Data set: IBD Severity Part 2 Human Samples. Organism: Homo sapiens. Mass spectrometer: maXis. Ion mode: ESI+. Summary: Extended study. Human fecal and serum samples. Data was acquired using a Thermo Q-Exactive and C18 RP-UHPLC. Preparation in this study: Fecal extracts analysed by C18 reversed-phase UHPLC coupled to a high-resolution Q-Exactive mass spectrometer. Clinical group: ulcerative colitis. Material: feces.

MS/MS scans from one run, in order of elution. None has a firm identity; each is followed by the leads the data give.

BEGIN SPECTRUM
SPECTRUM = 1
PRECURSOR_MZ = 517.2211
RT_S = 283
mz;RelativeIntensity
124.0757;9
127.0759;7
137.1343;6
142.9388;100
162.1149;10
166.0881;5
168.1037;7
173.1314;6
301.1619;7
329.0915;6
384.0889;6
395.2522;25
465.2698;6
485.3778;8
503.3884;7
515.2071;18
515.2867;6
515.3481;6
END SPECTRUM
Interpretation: Small ions: 127.0759 C7H11O2+, 124.0757 C7H10NO+. No formula scored well. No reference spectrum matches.

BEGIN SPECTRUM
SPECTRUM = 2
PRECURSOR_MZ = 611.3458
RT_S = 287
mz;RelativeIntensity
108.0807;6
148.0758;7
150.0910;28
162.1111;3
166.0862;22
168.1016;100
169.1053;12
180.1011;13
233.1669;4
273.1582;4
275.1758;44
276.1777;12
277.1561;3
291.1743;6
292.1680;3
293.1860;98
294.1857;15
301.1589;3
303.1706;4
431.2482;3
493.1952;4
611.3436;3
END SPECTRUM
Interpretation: Ion C33H47N4O7+, likely [M+H]+ of C33H46N4O7; structure open. A better scan would help confirm this.
Peak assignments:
611.3436 C33H47N4O7+ precursor
303.1706 C17H23N2O3+
294.1857 C20H24NO+
293.1860 C16H25N2O3+
291.1743 C21H23O+
275.1758 C16H23N2O2+
180.1011 C10H14NO2+
168.1016 C9H14NO2+
166.0862 C9H12NO2+
150.0910 C9H12NO+
148.0758 C9H10NO+
108.0807 C7H10N+

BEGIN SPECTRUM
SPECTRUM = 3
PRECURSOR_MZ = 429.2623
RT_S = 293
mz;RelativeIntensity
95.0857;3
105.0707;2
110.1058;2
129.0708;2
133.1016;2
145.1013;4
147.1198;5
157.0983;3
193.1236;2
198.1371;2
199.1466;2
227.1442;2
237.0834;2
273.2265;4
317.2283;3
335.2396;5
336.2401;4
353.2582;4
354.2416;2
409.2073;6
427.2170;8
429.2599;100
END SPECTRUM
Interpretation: Ion formula probably C24H38NaO5+.

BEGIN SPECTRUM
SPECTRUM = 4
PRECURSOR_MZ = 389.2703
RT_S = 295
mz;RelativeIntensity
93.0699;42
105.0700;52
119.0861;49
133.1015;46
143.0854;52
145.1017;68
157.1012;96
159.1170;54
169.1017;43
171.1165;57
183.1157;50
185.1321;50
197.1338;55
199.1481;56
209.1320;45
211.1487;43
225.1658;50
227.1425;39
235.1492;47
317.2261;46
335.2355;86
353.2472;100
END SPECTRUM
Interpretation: [M+H-H2O]+ of C24H38O5, probably 7-Ketodeoxycholic acid, CC(CCC(=O)O)C1CCC2C3C(=O)CC4CC(O)CCC4(C)C3CC(O)C12C. Likely class: Steroids and steroid derivatives.
Candidates, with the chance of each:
7-Ketodeoxycholic acid, CC(CCC(=O)O)C1CCC2C3C(=O)CC4CC(O)CCC4(C)C3CC(O)C12C as [M+H-H2O]+ (0.72)
9(11),(5beta)-Cholenic acid-3alpha-ol-12-one, CC(CCC(=O)O)C1CCC2C3CCC4CC(O)CCC4(C)C3=CC(=O)C12C as [M+H]+ (0.04)
something else (0.24)
Peak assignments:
353.2472 C24H33O2+ (2 H2O lost)
317.2261 C24H29+ (H8O4 lost)
227.1425 C16H19O+ (C8H18O3 lost)
211.1487 C16H19+ (C8H18O4 lost)
209.1320 C16H17+ (C8H20O4 lost)
199.1481 C15H19+ (C9H18O4 lost)
185.1321 C14H17+
171.1165 C13H15+
169.1017 C13H13+
159.1170 C12H15+
157.1012 C12H13+
145.1017 C11H13+
143.0854 C11H11+
133.1015 C10H13+
119.0861 C9H11+
105.0700 C8H9+
93.0699 C7H9+

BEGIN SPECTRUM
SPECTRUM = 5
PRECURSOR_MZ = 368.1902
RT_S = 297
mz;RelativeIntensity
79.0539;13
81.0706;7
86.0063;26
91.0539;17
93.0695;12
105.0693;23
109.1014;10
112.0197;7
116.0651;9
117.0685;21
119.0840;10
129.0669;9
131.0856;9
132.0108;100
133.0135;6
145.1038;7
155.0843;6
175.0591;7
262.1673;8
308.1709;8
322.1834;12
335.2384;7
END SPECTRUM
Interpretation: Ion formula probably C19H30NO4S+.
Peak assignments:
322.1834 C18H28NO2S+ (CH2O2 lost)
145.1038 C8H17S+
132.0108 C4H6NO2S+
131.0856 C10H11+
109.1014 C8H13+
105.0693 C8H9+
93.0695 C7H9+
91.0539 C7H7+
86.0063 C3H4NS+
81.0706 C6H9+
79.0539 C6H7+

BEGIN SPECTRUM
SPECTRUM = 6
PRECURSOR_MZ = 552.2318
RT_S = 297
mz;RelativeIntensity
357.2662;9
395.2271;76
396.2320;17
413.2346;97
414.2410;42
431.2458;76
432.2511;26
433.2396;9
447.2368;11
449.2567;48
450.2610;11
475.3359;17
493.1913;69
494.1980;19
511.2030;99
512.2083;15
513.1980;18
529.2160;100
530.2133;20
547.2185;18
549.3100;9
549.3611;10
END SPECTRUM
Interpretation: No formula scored well. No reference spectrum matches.

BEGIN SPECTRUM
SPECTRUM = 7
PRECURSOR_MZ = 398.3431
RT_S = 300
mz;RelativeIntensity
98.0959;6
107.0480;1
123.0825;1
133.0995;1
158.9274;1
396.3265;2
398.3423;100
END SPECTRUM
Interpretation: [M+H]+ of C27H43NO; a weak lead is Solanidine, CC1CCC2C(C)C3C(CC4C5CC=C6CC(O)CCC6(C)C5CCC43C)N2C1 or something close to it.
Candidates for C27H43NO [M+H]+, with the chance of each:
Solanidine, CC1CCC2C(C)C3C(CC4C5CC=C6CC(O)CCC6(C)C5CCC43C)N2C1 (0.44)
CC1CCC2C(C)C3CCC4C(CC5C4CCC4CC(=O)CCC45C)C3CN2C1 (in silico) (0.06)
CC1CCC2C(C)C3CCC4C5CC=C6CC(O)CCC6(C)C5CCC34CN2C1 (0.03)
something else (0.47)
Peak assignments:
398.3423 C27H44NO+ precursor
98.0959 C6H12N+

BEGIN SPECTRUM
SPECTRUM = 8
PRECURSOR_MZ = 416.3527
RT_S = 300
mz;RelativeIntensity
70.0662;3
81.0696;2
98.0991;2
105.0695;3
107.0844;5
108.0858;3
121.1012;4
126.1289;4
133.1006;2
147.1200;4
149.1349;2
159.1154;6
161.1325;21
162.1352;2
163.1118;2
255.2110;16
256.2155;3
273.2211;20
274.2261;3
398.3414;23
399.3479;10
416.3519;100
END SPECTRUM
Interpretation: [M+H]+ of C27H45NO2, probably Tomatidine, CC1CCC2(NC1)OC1CC3C4CCC5CC(O)CCC5(C)C4CCC3(C)C1C2C. Likely class: Steroids and steroid derivatives.
Candidates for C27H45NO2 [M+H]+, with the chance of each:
Tomatidine, CC1CCC2(NC1)OC1CC3C4CCC5CC(O)CCC5(C)C4CCC3(C)C1C2C (0.88)
something else (0.12)
Peak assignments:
416.3519 C27H46NO2+ precursor
398.3414 C27H44NO+ (H2O lost)
273.2211 C19H29O+ (C8H17NO lost)
255.2110 C19H27+ (C8H19NO2 lost)
163.1118 C11H15O+
161.1325 C12H17+
133.1006 C10H13+
121.1012 C9H13+
105.0695 C8H9+
81.0696 C6H9+

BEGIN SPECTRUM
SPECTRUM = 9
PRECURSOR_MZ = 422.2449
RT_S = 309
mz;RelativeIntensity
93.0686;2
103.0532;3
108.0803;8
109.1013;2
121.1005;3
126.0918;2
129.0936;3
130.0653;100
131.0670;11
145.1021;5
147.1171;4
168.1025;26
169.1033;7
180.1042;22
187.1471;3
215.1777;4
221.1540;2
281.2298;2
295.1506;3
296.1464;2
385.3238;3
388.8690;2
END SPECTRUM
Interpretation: Small ions: 130.0653 C9H8N+, 108.0803 C7H10N+. Often a marker: 130.0653 (indole methylene); isomers are possible. No formula scored well. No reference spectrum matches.

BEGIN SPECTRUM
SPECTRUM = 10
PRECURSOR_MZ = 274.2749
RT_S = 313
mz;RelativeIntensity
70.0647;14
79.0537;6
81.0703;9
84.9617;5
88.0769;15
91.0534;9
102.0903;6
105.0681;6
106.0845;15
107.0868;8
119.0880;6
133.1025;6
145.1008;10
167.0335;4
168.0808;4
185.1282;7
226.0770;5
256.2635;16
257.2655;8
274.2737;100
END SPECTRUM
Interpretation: Ion C16H36NO2+, likely [M+H]+ of C16H35NO2; structure open.

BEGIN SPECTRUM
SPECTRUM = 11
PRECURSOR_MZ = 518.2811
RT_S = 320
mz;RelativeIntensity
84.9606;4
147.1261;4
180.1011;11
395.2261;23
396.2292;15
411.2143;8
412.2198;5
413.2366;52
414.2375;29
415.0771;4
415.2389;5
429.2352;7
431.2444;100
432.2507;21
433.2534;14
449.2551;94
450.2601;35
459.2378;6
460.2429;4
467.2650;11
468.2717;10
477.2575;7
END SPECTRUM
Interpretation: No formula scored well. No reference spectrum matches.

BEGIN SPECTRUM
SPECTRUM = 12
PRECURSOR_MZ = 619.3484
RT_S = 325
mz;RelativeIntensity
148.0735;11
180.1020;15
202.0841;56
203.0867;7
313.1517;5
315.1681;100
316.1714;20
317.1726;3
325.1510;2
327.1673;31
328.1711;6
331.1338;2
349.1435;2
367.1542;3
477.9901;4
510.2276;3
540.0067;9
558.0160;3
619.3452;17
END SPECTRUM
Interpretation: [M+Na]+ of C33H48N4O6, probably Stercobilinogen, CCC1C(=O)NC(Cc2[nH]c(Cc3[nH]c(CC4NC(=O)C(C)C4CC)c(C)c3CCC(=O)O)c(CCC(=O)O)c2C)C1C.
Candidates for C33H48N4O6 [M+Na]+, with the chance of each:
Stercobilinogen, CCC1C(=O)NC(Cc2[nH]c(Cc3[nH]c(CC4NC(=O)C(C)C4CC)c(C)c3CCC(=O)O)c(CCC(=O)O)c2C)C1C (0.71)
something else (0.29)
Peak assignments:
619.3452 C33H48N4NaO6+ precursor
315.1681 C16H24N2NaO3+
202.0841 C10H13NNaO2+
180.1020 C10H14NO2+
148.0735 C7H11NNaO+

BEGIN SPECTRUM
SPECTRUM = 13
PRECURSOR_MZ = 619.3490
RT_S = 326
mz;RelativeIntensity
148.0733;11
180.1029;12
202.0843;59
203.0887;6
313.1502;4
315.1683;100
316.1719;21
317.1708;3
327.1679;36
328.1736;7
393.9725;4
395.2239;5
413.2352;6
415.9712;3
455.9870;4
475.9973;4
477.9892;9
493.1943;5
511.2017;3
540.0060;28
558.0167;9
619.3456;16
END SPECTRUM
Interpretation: [M+Na]+ of C33H48N4O6, probably Stercobilinogen, CCC1C(=O)NC(Cc2[nH]c(Cc3[nH]c(CC4NC(=O)C(C)C4CC)c(C)c3CCC(=O)O)c(CCC(=O)O)c2C)C1C.
Candidates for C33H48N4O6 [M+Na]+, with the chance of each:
Stercobilinogen, CCC1C(=O)NC(Cc2[nH]c(Cc3[nH]c(CC4NC(=O)C(C)C4CC)c(C)c3CCC(=O)O)c(CCC(=O)O)c2C)C1C (0.71)
something else (0.29)
Peak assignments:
619.3456 C33H48N4NaO6+ precursor
327.1679 C17H24N2NaO3+
315.1683 C16H24N2NaO3+
202.0843 C10H13NNaO2+
180.1029 C10H14NO2+
148.0733 C7H11NNaO+

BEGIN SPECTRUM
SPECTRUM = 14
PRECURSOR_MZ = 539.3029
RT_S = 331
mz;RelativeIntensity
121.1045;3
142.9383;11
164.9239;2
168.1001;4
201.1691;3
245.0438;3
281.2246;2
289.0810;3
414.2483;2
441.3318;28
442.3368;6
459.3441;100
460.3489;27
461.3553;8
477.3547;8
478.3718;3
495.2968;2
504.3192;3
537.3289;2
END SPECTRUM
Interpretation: Ion C27H48NaO7S+, likely [M+Na]+ of C27H48O7S; structure open. Likely class: Steroids and steroid derivatives. Another ion of the same compound would help confirm this.
Peak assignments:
459.3441 C27H48NaO4+ (SO3 lost)

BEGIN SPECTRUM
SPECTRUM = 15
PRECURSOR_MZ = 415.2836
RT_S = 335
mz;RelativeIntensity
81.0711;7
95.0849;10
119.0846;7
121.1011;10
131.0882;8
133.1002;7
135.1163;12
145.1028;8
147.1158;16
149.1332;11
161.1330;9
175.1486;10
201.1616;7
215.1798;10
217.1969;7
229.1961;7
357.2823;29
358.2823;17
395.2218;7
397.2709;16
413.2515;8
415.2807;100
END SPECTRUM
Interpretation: The ion is C24H40NaO4+.

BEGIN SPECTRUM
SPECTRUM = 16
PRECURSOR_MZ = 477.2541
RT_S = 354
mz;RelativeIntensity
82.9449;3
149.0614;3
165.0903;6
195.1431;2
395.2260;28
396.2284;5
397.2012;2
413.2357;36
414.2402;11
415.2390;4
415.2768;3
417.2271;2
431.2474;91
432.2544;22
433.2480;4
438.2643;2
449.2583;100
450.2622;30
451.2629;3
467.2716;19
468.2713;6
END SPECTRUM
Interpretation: Mass differences fit CO to 449.2583, CH2O2 to 431.2474, CH2O2 + H2O to 413.2357. No formula scored well. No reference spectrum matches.

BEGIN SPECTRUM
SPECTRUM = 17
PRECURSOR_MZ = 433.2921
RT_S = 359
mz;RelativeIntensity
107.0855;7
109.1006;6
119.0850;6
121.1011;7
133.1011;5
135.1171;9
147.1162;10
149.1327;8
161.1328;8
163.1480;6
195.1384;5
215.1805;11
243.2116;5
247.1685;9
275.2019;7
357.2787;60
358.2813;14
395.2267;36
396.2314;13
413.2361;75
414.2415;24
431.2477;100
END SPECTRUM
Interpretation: Ion formula probably C24H42NaO5+. Another ion of the same compound would help confirm this. Some main peaks are unassigned, so the spectrum may be mixed.

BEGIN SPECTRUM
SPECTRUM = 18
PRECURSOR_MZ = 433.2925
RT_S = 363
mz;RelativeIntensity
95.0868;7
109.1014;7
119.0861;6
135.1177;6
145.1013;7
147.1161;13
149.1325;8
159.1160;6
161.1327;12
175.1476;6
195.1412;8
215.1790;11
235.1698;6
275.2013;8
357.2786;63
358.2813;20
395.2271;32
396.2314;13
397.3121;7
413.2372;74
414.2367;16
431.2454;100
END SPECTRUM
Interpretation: Ion formula probably C24H42NaO5+. Another ion of the same compound would help confirm this. Some main peaks are unassigned, so the spectrum may be mixed.

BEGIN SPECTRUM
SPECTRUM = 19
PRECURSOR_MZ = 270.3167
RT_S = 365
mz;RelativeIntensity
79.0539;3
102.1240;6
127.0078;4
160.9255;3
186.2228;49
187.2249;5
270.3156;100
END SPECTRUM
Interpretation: The ion is C18H40N+. A better scan would help confirm this.

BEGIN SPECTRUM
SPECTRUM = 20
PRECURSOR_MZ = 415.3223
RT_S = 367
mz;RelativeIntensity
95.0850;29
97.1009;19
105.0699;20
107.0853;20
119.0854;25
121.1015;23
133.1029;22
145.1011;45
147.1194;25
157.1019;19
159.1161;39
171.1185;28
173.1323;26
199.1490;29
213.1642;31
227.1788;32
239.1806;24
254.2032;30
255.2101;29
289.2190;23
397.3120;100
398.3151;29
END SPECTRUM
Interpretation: The ion is C27H43O3+. Likely class: Steroids and steroid derivatives.
Peak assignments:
255.2101 C19H27+ (C8H16O3 lost)
254.2032 C19H26+•
227.1788 C17H23+ (C10H20O3 lost)
213.1642 C16H21+
199.1490 C15H19+
173.1323 C13H17+
159.1161 C12H15+
157.1019 C12H13+
145.1011 C11H13+
121.1015 C9H13+
119.0854 C9H11+
107.0853 C8H11+
105.0699 C8H9+
97.1009 C7H13+
95.0850 C7H11+

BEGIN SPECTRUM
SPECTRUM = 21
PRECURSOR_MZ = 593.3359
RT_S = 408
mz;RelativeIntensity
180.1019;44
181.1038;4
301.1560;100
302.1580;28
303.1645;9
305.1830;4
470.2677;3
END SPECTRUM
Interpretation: Ion C33H45N4O6+, likely [M+H]+ of C33H44N4O6; structure open.

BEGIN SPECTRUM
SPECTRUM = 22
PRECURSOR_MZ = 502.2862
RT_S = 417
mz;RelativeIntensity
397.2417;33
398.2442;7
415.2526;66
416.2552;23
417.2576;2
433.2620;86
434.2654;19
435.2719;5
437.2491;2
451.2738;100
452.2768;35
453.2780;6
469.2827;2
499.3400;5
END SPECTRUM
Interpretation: Formula candidates: C25H44NO7S+ (79% of fragment height). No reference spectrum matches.
